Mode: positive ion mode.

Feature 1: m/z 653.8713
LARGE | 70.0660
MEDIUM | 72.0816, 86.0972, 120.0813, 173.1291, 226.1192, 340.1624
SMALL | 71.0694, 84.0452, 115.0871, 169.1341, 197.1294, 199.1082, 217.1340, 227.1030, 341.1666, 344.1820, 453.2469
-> By mass alone: 173.1291 C8H17N2O2+, 169.1341 C9H17N2O+, 120.0813 C8H10N+, 115.0871 C5H11N2O+, 86.0972 C5H12N+, 84.0452 C4H6NO+. No formula scored well. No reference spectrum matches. RT = 12.8 min

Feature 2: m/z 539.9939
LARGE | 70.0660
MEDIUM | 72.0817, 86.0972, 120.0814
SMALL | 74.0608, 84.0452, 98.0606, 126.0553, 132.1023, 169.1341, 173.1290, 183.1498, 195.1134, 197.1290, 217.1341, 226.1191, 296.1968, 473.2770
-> By mass alone: 169.1341 C9H17N2O+, 132.1023 C6H14NO2+, 120.0814 C8H10N+, 98.0606 C5H8NO+, 86.0972 C5H12N+, 74.0608 C3H8NO+. No formula scored well. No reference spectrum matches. RT = 13.0 min

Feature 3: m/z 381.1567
LARGE | 105.0341 [C7H5O+], 381.1566 [C20H21N4O4+ precursor]
MEDIUM | 231.1246 [C12H15N4O+]
SMALL | 86.0972, 95.0500, 146.0355
-> Tentative composition C20H21N4O4+. (p = 0.64). RT = 13.5 min.
Possible structures for C20H20N4O4 [M+H]+ (probability): CCC(C)C(C(=O)O)N(C(=O)c1ccccc1)C(=O)c1cccc(N=[N+]=[N-])c1 (in silico) 0.12 | not listed 0.88

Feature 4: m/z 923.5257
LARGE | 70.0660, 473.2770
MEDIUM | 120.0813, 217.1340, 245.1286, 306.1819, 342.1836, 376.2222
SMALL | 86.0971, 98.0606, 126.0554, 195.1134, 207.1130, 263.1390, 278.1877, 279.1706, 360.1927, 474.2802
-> By mass alone: 126.0554 C6H8NO2+, 120.0813 C8H10N+, 86.0971 C5H12N+. No formula scored well. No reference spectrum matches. RT = 13.5 min

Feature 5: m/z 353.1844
LARGE | 353.1844 [C19H26N2NaO3+ precursor]
MEDIUM | 227.0796 [C11H12N2NaO2+]
SMALL | 50.9346, 57.0707 [C4H9+ from *CCCC], 135.9749, 208.0448, 210.0523, 311.0478, 311.1863 [C18H26NNaO2+•]
-> [M+Na]+ of C19H26N2O3, probably Trp-C8:0, CCCCCCCC(=O)NC(Cc1c[nH]c2ccccc12)C(=O)O. (p = 0.77). RT = 13.4 min.
Possible structures for C19H26N2O3 [M+Na]+ (probability): Trp-C8:0, CCCCCCCC(=O)NC(Cc1c[nH]c2ccccc12)C(=O)O 0.77 | not listed 0.23

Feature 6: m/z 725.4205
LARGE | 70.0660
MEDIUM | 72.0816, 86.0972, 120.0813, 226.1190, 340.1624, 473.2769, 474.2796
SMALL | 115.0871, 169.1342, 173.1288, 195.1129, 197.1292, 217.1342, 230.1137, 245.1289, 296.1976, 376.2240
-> By mass alone: 169.1342 C9H17N2O+, 120.0813 C8H10N+, 86.0972 C5H12N+. No formula scored well. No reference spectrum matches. RT = 13.0 min

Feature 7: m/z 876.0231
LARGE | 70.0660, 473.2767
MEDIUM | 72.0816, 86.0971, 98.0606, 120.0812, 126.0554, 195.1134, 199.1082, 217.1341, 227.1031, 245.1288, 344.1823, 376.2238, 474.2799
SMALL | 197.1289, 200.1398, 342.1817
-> By mass alone: 126.0554 C6H8NO2+, 120.0812 C8H10N+, 98.0606 C5H8NO+, 86.0971 C5H12N+. No formula scored well. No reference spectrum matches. RT = 12.8 min

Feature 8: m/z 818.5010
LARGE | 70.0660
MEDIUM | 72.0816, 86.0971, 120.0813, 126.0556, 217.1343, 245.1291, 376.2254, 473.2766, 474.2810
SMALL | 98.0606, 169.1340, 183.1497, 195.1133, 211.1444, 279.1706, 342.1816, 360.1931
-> By mass alone: 169.1340 C9H17N2O+, 126.0556 C6H8NO2+, 120.0813 C8H10N+, 98.0606 C5H8NO+, 86.0971 C5H12N+. No formula scored well. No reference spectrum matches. RT = 12.9 min

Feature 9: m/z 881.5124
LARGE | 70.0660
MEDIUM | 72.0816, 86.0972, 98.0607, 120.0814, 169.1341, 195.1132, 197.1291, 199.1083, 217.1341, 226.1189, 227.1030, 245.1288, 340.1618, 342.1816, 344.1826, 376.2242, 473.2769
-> By mass alone: 169.1341 C9H17N2O+, 120.0814 C8H10N+, 98.0607 C5H8NO+, 86.0972 C5H12N+. No formula scored well. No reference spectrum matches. RT = 12.8 min

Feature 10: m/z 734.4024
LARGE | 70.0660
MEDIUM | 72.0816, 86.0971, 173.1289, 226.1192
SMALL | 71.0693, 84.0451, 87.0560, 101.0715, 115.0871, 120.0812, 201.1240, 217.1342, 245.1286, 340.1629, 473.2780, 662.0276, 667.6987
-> By mass alone: 173.1289 C8H17N2O2+, 120.0812 C8H10N+, 115.0871 C5H11N2O+, 86.0971 C5H12N+. No formula scored well. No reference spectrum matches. RT = 12.8 min

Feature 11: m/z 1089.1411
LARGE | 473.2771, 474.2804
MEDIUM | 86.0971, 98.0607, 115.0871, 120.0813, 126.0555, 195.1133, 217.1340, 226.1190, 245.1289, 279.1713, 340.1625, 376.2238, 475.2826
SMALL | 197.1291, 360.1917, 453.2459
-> By mass alone: 126.0555 C6H8NO2+, 120.0813 C8H10N+, 115.0871 C5H11N2O+, 98.0607 C5H8NO+, 86.0971 C5H12N+. No formula scored well. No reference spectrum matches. RT = 12.8 min

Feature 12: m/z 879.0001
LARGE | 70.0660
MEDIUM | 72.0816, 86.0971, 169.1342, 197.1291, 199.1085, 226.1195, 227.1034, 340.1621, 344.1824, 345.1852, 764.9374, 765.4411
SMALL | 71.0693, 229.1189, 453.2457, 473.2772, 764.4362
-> By mass alone: 169.1342 C9H17N2O+, 86.0971 C5H12N+. No formula scored well. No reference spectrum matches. RT = 12.9 min

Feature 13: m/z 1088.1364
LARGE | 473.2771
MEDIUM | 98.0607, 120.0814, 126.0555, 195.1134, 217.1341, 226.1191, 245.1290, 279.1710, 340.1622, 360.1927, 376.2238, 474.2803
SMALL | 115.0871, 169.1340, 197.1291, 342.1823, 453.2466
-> By mass alone: 169.1340 C9H17N2O+, 126.0555 C6H8NO2+, 120.0814 C8H10N+, 115.0871 C5H11N2O+, 98.0607 C5H8NO+. No formula scored well. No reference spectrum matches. RT = 12.9 min

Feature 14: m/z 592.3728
LARGE | 70.0660 [C4H8N+], 86.0972 [C5H12N+], 120.0814 [C8H10N+], 187.1446 [C9H19N2O2+], 215.1396 [C10H19N2O3+]
MEDIUM | 72.0815 [C4H10N+], 127.0872 [C6H11N2O+], 155.0818 [C7H11N2O2+], 183.1498 [C10H19N2O+], 211.1449 [C11H19N2O2+], 217.1336 [C13H17N2O+], 233.1652 [C14H21N2O+], 245.1291 [C14H17N2O2+], 261.1601 [C15H21N2O2+], 265.1553 [C14H21N2O3+], 328.2238 [C16H30N3O4+], 473.2796
SMALL | 310.2128 [C16H28N3O3+]
-> C30H50N5O7+; most likely C30H49N5O7 as [M+H]+. No structure assigned. (p = 0.77). RT = 13.0 min

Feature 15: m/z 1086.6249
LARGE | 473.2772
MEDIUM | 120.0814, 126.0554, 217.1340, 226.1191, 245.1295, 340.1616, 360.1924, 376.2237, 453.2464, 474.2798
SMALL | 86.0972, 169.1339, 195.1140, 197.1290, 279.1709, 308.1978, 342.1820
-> By mass alone: 169.1339 C9H17N2O+, 126.0554 C6H8NO2+, 120.0814 C8H10N+, 86.0972 C5H12N+. No formula scored well. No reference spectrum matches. RT = 12.9 min

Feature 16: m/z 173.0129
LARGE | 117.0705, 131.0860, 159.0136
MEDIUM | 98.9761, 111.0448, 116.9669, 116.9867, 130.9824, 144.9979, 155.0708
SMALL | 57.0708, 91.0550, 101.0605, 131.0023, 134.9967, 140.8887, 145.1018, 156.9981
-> By mass alone: 111.0448 C6H7O2+. No formula scored well. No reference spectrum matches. RT = 13.6 min

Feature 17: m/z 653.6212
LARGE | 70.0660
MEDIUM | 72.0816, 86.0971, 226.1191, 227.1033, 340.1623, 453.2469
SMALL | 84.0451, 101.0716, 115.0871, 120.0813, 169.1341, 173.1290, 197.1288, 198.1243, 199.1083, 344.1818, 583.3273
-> By mass alone: 173.1290 C8H17N2O2+, 169.1341 C9H17N2O+, 120.0813 C8H10N+, 115.0871 C5H11N2O+, 101.0716 C4H9N2O+, 86.0971 C5H12N+, 84.0451 C4H6NO+. No formula scored well. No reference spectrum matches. RT = 12.8 min

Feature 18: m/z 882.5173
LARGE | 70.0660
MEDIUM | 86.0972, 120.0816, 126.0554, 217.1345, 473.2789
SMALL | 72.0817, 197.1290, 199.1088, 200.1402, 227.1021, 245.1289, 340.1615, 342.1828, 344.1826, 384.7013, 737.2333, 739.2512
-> By mass alone: 126.0554 C6H8NO2+, 120.0816 C8H10N+, 86.0972 C5H12N+. No formula scored well. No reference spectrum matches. RT = 12.8 min

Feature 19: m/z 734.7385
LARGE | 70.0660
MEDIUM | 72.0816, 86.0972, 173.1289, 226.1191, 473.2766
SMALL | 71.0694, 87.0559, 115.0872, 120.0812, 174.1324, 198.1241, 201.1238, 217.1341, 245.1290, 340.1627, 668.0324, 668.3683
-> By mass alone: 173.1289 C8H17N2O2+, 120.0812 C8H10N+, 115.0872 C5H11N2O+, 86.0972 C5H12N+, 72.0816 C4H10N+. No formula scored well. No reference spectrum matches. RT = 12.8 min

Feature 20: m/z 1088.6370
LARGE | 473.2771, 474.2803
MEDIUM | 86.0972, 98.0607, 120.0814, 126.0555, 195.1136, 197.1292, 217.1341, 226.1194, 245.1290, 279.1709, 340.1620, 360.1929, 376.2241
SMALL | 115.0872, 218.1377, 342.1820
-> By mass alone: 126.0555 C6H8NO2+, 120.0814 C8H10N+, 115.0872 C5H11N2O+, 98.0607 C5H8NO+, 86.0972 C5H12N+. No formula scored well. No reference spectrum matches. RT = 13.0 min

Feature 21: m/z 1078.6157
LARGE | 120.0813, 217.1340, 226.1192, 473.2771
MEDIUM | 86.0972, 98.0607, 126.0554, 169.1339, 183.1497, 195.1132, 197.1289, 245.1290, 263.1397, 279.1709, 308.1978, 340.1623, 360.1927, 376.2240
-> By mass alone: 169.1339 C9H17N2O+, 126.0554 C6H8NO2+, 120.0813 C8H10N+, 98.0607 C5H8NO+, 86.0972 C5H12N+. No formula scored well. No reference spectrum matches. RT = 13.0 min

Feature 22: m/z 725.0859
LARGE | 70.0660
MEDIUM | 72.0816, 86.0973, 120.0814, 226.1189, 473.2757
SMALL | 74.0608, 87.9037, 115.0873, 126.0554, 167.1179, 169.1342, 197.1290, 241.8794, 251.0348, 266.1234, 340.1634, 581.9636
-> By mass alone: 169.1342 C9H17N2O+, 126.0554 C6H8NO2+, 120.0814 C8H10N+. No formula scored well. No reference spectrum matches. RT = 13.0 min

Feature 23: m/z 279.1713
LARGE | 120.0813 [C8H10N+]
MEDIUM | 149.0239 [C8H5O3+]
SMALL | 50.9520, 56.8975, 57.0707 [C4H9+], 74.0615, 79.0689, 81.0707 [C6H9+], 95.0861 [C7H11+], 161.9661, 199.0075, 274.1277
-> Tentatively H-Ile-Phe, CCC(C)C(N)C(=O)NC(Cc1ccccc1)C(=O)O or a related isomer (C15H22N2O3, [M+H]+). Likely class: Carboxylic acids and derivatives. (p = 0.58). RT = 13.0 min.
Possible structures for C15H22N2O3 [M+H]+ (probability): H-Leu-Phe-OH, CC(C)CC(N)C(=O)NC(Cc1ccccc1)C(=O)O 0.12 | H-Phe-Leu-OH, CC(C)CC(NC(=O)C(N)Cc1ccccc1)C(=O)O 0.06 | H-Ile-Phe, CCC(C)C(N)C(=O)NC(Cc1ccccc1)C(=O)O 0.05 | Phenylalanylisoleucine, CCC(C)C(NC(=O)C(N)Cc1ccccc1)C(=O)O 0.03 | not listed 0.74

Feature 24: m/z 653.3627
LARGE | 70.0660 [C4H8N+]
MEDIUM | 72.0816 [C4H10N+], 86.0972 [C5H12N+], 115.0872 [C5H11N2O+], 226.1192 [C10H16N3O3+], 340.1623, 453.2468 [C20H33N6O6+]
SMALL | 84.0452 [C4H6NO+], 101.0715 [C4H9N2O+], 118.0868 [C5H12NO2+], 120.0814 [C8H10N+], 173.1291 [C8H17N2O2+], 198.1243 [C9H16N3O2+], 199.1082 [C9H15N2O3+], 217.1342 [C13H17N2O+], 227.1033 [C10H15N2O4+], 245.1285 [C14H17N2O2+], 344.1818
-> C29H49N8O9+; most likely C29H48N8O9 as [M+H]+. No structure assigned. (p = 0.78). RT = 12.8 min

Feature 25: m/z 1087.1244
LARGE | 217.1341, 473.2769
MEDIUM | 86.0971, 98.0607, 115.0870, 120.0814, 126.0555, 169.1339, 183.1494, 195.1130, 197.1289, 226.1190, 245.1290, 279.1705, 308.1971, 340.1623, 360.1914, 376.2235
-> By mass alone: 169.1339 C9H17N2O+, 126.0555 C6H8NO2+, 120.0814 C8H10N+, 115.0870 C5H11N2O+, 98.0607 C5H8NO+, 86.0971 C5H12N+. No formula scored well. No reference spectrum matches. RT = 13.0 min

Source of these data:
Organism: Bacillus simplex
MS platform: Q Exactive
Preparation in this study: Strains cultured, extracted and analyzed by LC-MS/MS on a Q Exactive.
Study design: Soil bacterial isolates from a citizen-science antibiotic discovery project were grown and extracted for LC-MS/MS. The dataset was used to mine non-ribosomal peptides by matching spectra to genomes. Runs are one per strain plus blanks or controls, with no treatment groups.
Sample metadata: strain: TAGEM15-70-B13
Study: Tiny Earth JGI strains Batch 1
